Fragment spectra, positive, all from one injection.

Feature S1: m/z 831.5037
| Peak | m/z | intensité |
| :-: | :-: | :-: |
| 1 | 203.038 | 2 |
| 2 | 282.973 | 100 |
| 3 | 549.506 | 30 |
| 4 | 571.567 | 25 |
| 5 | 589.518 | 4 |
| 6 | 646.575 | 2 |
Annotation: Ion formula C41H77NaO13P+; adduct and structure open. This scan alone may not settle the call. Retention time: 14.8 min.

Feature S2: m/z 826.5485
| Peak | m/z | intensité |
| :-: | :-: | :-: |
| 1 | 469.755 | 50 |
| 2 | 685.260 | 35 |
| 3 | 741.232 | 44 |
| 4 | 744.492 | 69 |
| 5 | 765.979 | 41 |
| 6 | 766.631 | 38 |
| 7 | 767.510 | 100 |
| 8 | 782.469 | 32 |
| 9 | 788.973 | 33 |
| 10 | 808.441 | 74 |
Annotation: Best ion formula, uncertain: C41H81NO13P+. Another ion of the same compound would help confirm this. Some main peaks are unassigned, so the spectrum may be mixed. Retention time: 14.8 min.

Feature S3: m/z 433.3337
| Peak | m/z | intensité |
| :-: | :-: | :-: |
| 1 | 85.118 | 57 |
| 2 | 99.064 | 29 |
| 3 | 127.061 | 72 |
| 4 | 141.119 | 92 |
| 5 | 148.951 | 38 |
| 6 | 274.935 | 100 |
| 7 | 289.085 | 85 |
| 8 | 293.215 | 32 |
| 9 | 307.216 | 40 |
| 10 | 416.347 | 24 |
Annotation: Best ion formula, uncertain: C27H45O4+. This scan alone may not settle the call. Some main peaks are unassigned, so the spectrum may be mixed. Retention time: 14.9 min.

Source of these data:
Organism: Homo sapiens
Instrument: LTQ Orbitrap Velos
Preparation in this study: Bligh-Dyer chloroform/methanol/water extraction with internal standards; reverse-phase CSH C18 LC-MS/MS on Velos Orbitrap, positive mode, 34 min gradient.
Sample: strain: HEK293T; material: cells; treatment: viral protein NSP6 plasmid; time: 48 h
Study: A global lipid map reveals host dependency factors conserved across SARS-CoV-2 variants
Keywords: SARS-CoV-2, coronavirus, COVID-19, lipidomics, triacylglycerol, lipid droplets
